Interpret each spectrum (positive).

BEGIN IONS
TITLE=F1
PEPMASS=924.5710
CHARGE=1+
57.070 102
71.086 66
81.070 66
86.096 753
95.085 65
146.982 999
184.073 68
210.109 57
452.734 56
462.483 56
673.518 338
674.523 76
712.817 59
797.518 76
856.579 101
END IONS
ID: Unassigned. Retention time: 9.1 min.

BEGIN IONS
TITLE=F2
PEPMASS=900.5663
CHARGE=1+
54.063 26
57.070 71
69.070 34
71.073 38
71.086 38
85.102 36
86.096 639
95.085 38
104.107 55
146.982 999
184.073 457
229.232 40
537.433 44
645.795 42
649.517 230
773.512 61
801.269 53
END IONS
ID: Unknown. Retention time: 9.1 min.

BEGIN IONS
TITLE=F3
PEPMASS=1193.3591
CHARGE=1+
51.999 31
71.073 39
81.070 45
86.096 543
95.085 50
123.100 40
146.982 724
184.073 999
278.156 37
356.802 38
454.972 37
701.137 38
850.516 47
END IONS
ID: No annotation. Retention time: 9.1 min.

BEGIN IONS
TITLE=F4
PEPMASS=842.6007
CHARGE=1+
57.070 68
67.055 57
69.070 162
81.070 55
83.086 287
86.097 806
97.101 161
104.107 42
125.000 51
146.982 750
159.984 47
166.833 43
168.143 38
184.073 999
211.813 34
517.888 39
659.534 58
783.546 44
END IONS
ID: Not annotated. Retention time: 9.2 min.

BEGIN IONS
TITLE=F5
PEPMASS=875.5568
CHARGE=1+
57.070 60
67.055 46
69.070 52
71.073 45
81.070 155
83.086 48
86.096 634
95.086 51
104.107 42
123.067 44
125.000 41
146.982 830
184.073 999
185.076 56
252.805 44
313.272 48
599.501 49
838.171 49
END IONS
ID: Unassigned. Retention time: 9.2 min.

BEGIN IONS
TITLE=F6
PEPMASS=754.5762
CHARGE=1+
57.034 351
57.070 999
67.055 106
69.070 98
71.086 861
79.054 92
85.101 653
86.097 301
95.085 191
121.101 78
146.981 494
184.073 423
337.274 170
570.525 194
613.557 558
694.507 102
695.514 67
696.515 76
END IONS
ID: Precursor loses C2H8NO4P to 613.557. Candidate ion formulas, none certain: C50H76NO4+ (score 0.33, explains 82%). Retention time: 9.2 min.

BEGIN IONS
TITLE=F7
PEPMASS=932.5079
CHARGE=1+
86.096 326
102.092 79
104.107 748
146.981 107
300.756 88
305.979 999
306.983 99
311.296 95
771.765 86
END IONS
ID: Unassigned. Retention time: 9.5 min.

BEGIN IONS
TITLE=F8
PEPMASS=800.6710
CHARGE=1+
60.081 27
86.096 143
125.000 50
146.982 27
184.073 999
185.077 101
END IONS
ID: Lipid SM 41:2;O2 (C46H91N2O6P, [M+H]+); chains and positions are not fixed. What was isolated is the M+1 isotope of that ion. (p = 0.92). Retention time: 9.5 min.

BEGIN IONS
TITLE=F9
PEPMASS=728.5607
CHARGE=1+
55.055 63 C4H7+
57.070 51 C4H9+
67.055 167 C5H7+
69.070 85 C5H9+
81.070 298 C6H9+
83.086 142 C6H11+
95.085 248 C7H11+
97.065 44 C6H9O+
109.101 43 C8H13+
121.101 48 C9H13+
123.117 43 C9H15+
184.073 64 C5H15NO4P+
294.314 86 C20H40N+
337.273 999 C21H37O3+
338.277 159
339.289 47 C21H39O3+
392.291 261 C20H43NO4P+
656.873 46
END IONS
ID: Tentative composition C41H79NO7P+. A better scan would help confirm this. (p = 0.77). Retention time: 9.8 min.

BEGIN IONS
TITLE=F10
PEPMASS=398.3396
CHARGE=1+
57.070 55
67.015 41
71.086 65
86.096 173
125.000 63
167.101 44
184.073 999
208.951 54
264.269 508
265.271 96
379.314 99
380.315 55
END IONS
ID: Not annotated. Retention time: 9.8 min.

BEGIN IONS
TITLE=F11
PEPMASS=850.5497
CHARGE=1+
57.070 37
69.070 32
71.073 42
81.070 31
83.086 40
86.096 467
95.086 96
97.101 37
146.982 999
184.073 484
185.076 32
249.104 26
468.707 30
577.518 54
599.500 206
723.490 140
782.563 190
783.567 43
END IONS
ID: No annotation. Retention time: 10.0 min.

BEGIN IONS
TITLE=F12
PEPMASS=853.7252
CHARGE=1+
55.055 109 C4H7+
57.070 358 C4H9+
67.055 366 C5H7+
69.070 368 C5H9+
71.086 290 C5H11+
81.070 440 C6H9+
83.086 282 C6H11+
85.101 226 C6H13+
95.086 519 C7H11+
97.101 205 C7H13+
107.085 89 C8H11+
109.101 319 C8H13+
121.101 119 C9H13+
135.117 235 C10H15+
571.468 256 C35H64NaO4+
575.500 206 C35H68NaO4+
597.491 113
853.724 999 precursor
END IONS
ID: Ion C53H98NaO6+, likely [M+Na]+ of C53H98O6; structure open. Likely class: Glycerolipids. (p = 0.72). Retention time: 11.0 min.

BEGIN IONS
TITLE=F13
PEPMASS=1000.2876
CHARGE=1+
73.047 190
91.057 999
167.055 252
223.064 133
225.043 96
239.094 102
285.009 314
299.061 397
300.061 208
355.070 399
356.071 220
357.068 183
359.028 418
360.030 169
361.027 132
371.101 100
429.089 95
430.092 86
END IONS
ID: Likely siloxane background ion. (p = 0.95). Retention time: 11.3 min.

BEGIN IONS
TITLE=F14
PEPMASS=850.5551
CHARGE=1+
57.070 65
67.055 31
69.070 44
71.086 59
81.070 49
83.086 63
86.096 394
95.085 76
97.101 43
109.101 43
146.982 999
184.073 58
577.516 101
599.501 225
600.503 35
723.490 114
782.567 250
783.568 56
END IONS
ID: No confident match or formula. Retention time: 12.7 min.

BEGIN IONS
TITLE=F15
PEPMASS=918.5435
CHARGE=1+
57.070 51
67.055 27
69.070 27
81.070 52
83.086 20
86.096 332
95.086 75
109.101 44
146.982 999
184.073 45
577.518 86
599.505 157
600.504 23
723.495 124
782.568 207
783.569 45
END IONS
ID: Not annotated. Retention time: 12.7 min.

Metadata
Source: Homo sapiens
Instrument: Q Exactive
Material: serum (NIST SRM 1950)
Extract: 80% ethanol
Dose: dilution factor 25
Method: Kinetex 1.3 um C18
Title: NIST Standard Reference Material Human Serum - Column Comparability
